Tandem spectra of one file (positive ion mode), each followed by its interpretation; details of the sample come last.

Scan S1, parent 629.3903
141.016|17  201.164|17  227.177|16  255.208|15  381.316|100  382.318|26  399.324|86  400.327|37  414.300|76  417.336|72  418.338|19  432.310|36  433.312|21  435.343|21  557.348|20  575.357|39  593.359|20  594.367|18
Ion formula probably C33H57O11+. Likely class: Steroids and steroid derivatives. (p = 0.59). It comes off at 270 s.
Annotated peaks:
141.016 C6H5O4+
201.164 C15H21+
227.177 C17H23+
255.208 C19H27+
399.324 C27H43O2+
417.336 C27H45O3+
435.343 C27H47O4+ loss of C6H10O7
557.348 C33H49O7+ loss of H8O4
575.357 C33H51O8+ loss of 3 H2O
593.359 C33H53O9+ loss of 2 H2O

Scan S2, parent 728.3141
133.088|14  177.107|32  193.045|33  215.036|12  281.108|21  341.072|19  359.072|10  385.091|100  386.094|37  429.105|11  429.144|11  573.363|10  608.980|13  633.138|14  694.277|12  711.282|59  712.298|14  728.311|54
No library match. No confident formula. Neutral losses: NH3 to 711.282. It comes off at 273 s.

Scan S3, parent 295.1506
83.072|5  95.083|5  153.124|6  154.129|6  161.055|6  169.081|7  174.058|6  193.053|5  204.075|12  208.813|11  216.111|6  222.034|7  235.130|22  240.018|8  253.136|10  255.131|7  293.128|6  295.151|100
Ion formula probably C14H24NaO5+. This scan alone may not settle the call. It comes off at 267 s.

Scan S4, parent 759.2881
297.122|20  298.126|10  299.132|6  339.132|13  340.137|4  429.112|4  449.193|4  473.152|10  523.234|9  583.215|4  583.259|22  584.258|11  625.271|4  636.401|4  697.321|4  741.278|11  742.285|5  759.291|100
Likely formula C39H42N4O12 ([M+H]+, ion C39H43N4O12+). Likely class: Tetrapyrroles and derivatives. This scan alone may not settle the call. (p = 0.74). It comes off at 267 s.
Annotated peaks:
741.278 C39H41N4O11+ loss of H2O

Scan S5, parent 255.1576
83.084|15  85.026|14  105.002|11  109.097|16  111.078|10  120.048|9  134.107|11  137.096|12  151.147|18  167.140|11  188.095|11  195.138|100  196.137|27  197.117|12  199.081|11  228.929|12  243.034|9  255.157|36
Ion formula probably C12H24NaO4+. This scan alone may not settle the call. (p = 0.86). It comes off at 276 s.
Annotated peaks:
83.084 C6H11+ loss of C6H13NaO4
85.026 C2H6NaO2+ loss of C10H18O2
137.096 C9H13O+ loss of C3H11NaO3
151.147 C11H19+ loss of CH5NaO4
195.138 C12H19O2+ loss of H5NaO2
255.157 precursor

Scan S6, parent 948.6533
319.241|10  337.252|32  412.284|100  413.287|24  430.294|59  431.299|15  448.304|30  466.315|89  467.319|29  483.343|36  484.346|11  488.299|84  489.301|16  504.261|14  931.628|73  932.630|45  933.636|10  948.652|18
[2M+NH4]+ of C26H43NO6; a weak lead is glycocholic acid, CC(CCC(=O)NCC(=O)O)C1CCC2C3C(O)CC4CC(O)CCC4(C)C3CC(O)C12C or something close to it. This ion alone may not settle the call. (p = 0.54). It comes off at 263 s.
Annotated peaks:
319.241 C24H31+
430.294 C26H40NO4+
448.304 C26H42NO5+
931.628 C52H87N2O12+ loss of NH3
948.652 precursor

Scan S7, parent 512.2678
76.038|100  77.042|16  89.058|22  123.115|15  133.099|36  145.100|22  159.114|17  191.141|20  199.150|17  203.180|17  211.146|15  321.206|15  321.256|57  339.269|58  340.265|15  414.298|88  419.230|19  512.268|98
Ion formula probably C26H42NO7S+. Likely class: Steroids and steroid derivatives. (p = 0.57). It comes off at 256 s.
Candidates, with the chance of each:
19% CC(CCC(=O)NCC(=O)O)C1CCC2C3CC=C4CC(OS(=O)(=O)O)CCC4(C)C3CCC12C as [M+H]+
6% CC(CCC(=O)NCC(=O)O)C1CCC2C3C(O)CC4CC(OS(=O)(=O)O)CCC4(C)C3CCC12C as [M+H-H2O]+
75% something else
Annotated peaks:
76.038 C2H6NO2+
123.115 C9H15+
133.099 C10H13+
145.100 C11H13+
191.141 C13H19O+
199.150 C12H23S+
211.146 C16H19+
340.265 C20H38NOS+ loss of C6H4O6
414.298 C26H40NO3+ loss of H2O4S
512.268 precursor

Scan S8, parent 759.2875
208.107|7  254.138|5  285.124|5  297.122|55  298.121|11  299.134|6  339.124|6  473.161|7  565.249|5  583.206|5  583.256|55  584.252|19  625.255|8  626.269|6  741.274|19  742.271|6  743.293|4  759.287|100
Likely formula C39H42N4O12 ([M+H]+, ion C39H43N4O12+). Likely class: Tetrapyrroles and derivatives. (p = 0.74). It comes off at 266 s.
Annotated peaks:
208.107 C10H14N3O2+
254.138 C13H20NO4+
741.274 C39H41N4O11+ loss of H2O
759.287 precursor

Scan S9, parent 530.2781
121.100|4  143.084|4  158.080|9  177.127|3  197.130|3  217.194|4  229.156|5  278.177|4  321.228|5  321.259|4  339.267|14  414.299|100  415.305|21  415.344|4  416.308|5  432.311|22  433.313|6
Likely glycodeoxycholic acid 3-sulfate, CC(CCC(=O)NCC(=O)O)C1CCC2C3CCC4CC(OS(=O)(=O)O)CCC4(C)C3CC(O)C12C or a close isomer (C26H43NO8S, [M+H]+). Likely class: Steroids and steroid derivatives. (p = 0.77). It comes off at 257 s.
Candidates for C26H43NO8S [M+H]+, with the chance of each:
36% glycodeoxycholic acid 3-sulfate, CC(CCC(=O)NCC(=O)O)C1CCC2C3CCC4CC(OS(=O)(=O)O)CCC4(C)C3CC(O)C12C
8% CC(CCC(=O)NCC(=O)O)C1CCC2C3C(O)CC4CC(OS(=O)(=O)O)CCC4(C)C3CCC12C
5% glycochenodeoxycholic acid 7-sulfate, CC(CCC(=O)NCC(=O)O)C1CCC2C3C(OS(=O)(=O)O)CC4CC(O)CCC4(C)C3CCC12C
51% something else
Annotated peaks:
143.084 C11H11+
158.080 C7H12NO3+
217.194 C16H25+
229.156 C16H21O+
278.177 C13H28NO3S+
414.299 C23H44NO3S+ loss of C3O5
432.311 C26H42NO4+ loss of H2O4S

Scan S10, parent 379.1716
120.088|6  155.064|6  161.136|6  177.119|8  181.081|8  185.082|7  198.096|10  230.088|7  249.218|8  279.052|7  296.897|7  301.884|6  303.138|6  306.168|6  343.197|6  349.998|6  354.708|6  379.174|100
Ion formula probably C20H27O7+. This scan alone may not settle the call. It comes off at 277 s.

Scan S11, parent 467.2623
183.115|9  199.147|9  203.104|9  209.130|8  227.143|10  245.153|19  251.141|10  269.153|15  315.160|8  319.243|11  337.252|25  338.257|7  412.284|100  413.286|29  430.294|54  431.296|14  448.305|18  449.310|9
Ion formula probably C25H39O8+. This scan alone may not settle the call. Much of the strong signal is not assigned to this ion. It comes off at 266 s.

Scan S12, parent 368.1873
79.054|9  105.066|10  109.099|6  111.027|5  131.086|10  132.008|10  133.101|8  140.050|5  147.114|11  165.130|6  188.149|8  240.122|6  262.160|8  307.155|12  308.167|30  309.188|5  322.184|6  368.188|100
Likely formula C19H29NO4S ([M+H]+, ion C19H30NO4S+). This scan alone may not settle the call. (p = 0.79). It comes off at 271 s.
Annotated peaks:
79.054 C6H7+
109.099 C8H13+
111.027 C6H7S+
131.086 C10H11+
133.101 C10H13+
308.167 C17H26NO2S+ loss of C2H4O2
309.188 C18H29O2S+ loss of CHNO2
322.184 C18H28NO2S+ loss of CH2O2
368.188 precursor

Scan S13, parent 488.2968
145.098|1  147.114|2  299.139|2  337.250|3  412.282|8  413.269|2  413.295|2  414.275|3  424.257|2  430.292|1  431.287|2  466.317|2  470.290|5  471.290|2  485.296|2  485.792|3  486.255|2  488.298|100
[M+Na]+ of C26H43NO6; a weak lead is glycocholic acid, CC(CCC(=O)NCC(=O)O)C1CCC2C3C(O)CC4CC(O)CCC4(C)C3CC(O)C12C or something close to it. Likely class: Steroids and steroid derivatives. (p = 0.58). It comes off at 264 s.
Annotated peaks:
413.269 C26H37O4+ loss of H6NNaO2
413.295 C25H42NaO3+ loss of CHNO3
488.298 precursor

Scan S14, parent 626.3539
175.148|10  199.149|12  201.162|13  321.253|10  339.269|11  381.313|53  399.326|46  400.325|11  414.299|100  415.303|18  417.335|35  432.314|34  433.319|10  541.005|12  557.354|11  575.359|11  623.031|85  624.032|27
Likely formula C32H51NO11 ([M+H]+, ion C32H52NO11+). Likely class: Steroids and steroid derivatives. This scan alone may not settle the call. (p = 0.86). It comes off at 270 s.
Candidates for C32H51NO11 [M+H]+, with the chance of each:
11% Glycochenodeoxycholic acid 3-glucuronide, CC(CCC(=O)NCC(=O)O)C1CCC2C3C(O)CC4CC(OC5OC(C(=O)O)C(O)C(O)C5O)CCC4(C)C3CCC12C
7% CC(CCC(=O)NCC(=O)O)C1CCC2C3CCC4CC(OC5OC(C(=O)O)C(O)C(O)C5O)CCC4(C)C3CC(O)C12C (in silico)
82% something else
Annotated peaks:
175.148 C13H19+
201.162 C15H21+
321.253 C24H33+
339.269 C24H35O+
381.313 C27H41O+
399.326 C27H43O2+
414.299 C26H40NO3+
417.335 C27H45O3+

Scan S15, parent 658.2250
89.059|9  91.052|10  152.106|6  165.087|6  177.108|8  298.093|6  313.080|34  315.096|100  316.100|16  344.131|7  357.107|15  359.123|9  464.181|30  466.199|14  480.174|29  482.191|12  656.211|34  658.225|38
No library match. No confident formula. Neutral losses: C6H8O6 to 482.191. Small ions: 89.059 C4H9O2+. It comes off at 272 s.

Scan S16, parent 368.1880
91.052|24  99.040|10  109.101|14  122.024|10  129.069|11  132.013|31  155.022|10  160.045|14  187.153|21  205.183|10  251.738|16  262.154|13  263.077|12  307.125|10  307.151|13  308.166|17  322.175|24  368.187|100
Likely formula C19H29NO4S ([M+H]+, ion C19H30NO4S+). This scan alone may not settle the call. (p = 0.81). It comes off at 272 s.
Annotated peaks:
91.052 C7H7+
109.101 C8H13+
122.024 C6H4NO2+
129.069 C10H9+
308.166 C17H26NO2S+ loss of C2H4O2
368.187 precursor

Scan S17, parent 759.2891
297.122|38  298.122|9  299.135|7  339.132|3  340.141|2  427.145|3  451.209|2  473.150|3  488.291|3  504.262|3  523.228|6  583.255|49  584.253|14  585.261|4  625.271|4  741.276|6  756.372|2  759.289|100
Likely formula C39H42N4O12 ([M+H]+, ion C39H43N4O12+). Likely class: Tetrapyrroles and derivatives. This scan alone may not settle the call. (p = 0.74). It comes off at 265 s.
Annotated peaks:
340.141 C22H18N3O+
741.276 C39H41N4O11+ loss of H2O
759.289 precursor

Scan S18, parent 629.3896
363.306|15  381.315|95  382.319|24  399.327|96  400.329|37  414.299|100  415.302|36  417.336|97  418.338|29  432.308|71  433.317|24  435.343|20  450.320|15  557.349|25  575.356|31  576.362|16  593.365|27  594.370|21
Likely formula C33H56O11 ([M+H]+, ion C33H57O11+). Likely class: Steroids and steroid derivatives. (p = 0.80). It comes off at 269 s.
Annotated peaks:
363.306 C20H43O5+
399.327 C27H43O2+
417.336 C27H45O3+
433.317 C23H45O7+ loss of C10H12O4
435.343 C27H47O4+ loss of C6H10O7
557.349 C33H49O7+ loss of H8O4
575.356 C33H51O8+ loss of 3 H2O
593.365 C33H53O9+ loss of 2 H2O

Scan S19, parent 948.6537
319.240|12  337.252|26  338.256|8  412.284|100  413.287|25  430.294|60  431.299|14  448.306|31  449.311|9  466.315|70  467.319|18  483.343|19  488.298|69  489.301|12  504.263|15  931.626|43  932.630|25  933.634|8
[2M+NH4]+ of C26H43NO6; a weak lead is glycocholic acid, CC(CCC(=O)NCC(=O)O)C1CCC2C3C(O)CC4CC(O)CCC4(C)C3CC(O)C12C or something close to it. This ion alone may not settle the call. (p = 0.50). It comes off at 263 s.
Annotated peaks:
319.240 C24H31+
337.252 C24H33O+
430.294 C26H40NO4+
448.306 C26H42NO5+
931.626 C52H87N2O12+ loss of NH3

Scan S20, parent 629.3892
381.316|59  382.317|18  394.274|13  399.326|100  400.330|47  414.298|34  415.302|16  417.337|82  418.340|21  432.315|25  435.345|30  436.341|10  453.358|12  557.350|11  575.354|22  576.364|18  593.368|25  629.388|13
Likely formula C33H56O11 ([M+H]+, ion C33H57O11+). Likely class: Steroids and steroid derivatives. (p = 0.85). It comes off at 269 s.
Annotated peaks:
399.326 C27H43O2+
417.337 C27H45O3+
435.345 C27H47O4+ loss of C6H10O7
453.358 C27H49O5+ loss of C6H8O6
557.350 C33H49O7+ loss of H8O4
575.354 C33H51O8+ loss of 3 H2O
593.368 C33H53O9+ loss of 2 H2O
629.388 precursor

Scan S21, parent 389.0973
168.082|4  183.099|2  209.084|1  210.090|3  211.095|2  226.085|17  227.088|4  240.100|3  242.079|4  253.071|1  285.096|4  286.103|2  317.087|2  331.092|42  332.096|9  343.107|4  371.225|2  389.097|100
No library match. Candidate ion formulas, none certain: C19H21N2O3S2+ 0.17. It comes off at 256 s.

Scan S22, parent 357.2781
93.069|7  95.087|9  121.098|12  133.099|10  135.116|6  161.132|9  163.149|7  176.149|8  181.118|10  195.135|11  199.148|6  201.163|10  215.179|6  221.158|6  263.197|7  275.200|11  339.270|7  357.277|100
The ion is C24H37O2+. (p = 0.97). It comes off at 270 s.
Annotated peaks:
93.069 C7H9+
133.099 C10H13+
135.116 C10H15+
161.132 C12H17+ loss of C12H20O2
163.149 C12H19+ loss of C12H18O2
195.135 C12H19O2+ loss of C12H18
199.148 C15H19+ loss of C9H18O2
201.163 C15H21+ loss of C9H16O2
215.179 C16H23+ loss of C8H14O2
263.197 C17H27O2+ loss of C7H10
275.200 C18H27O2+ loss of C6H10
357.277 precursor

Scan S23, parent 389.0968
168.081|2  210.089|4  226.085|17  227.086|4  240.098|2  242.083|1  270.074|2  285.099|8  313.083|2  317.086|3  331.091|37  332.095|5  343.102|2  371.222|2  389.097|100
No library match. Candidate ion formulas, none certain: C18H17N2O8+ 0.29; C19H21N2O3S2+ 0.08. It comes off at 257 s.

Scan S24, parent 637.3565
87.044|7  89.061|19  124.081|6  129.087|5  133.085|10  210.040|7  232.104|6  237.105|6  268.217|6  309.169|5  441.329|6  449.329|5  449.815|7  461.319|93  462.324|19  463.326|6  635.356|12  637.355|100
Likely formula C32H54O11 ([M+Na]+, ion C32H54NaO11+). This scan alone may not settle the call. (p = 0.72). It comes off at 258 s.
Annotated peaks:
87.044 C4H7O2+
89.061 C4H9O2+
133.085 C6H13O3+
237.105 C11H18NaO4+
309.169 C17H25O5+
461.319 C26H46NaO5+ loss of C6H8O6
637.355 precursor

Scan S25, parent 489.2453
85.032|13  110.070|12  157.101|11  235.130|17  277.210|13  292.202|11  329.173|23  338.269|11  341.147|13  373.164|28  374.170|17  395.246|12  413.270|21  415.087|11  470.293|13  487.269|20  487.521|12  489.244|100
Ion formula probably C25H38NaO8+. This scan alone may not settle the call. It comes off at 267 s.

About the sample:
Species: Homo sapiens
Mass spectrometer: maXis impact HD
Preparation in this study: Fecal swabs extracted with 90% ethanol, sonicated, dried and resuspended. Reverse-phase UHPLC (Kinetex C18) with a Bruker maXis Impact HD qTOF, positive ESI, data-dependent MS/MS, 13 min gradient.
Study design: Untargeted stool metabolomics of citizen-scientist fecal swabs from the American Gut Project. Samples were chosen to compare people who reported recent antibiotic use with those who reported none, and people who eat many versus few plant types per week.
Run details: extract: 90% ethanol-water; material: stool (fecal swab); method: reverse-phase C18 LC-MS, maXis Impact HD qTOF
Dataset: American Gut Phase 1 - Metabolomics
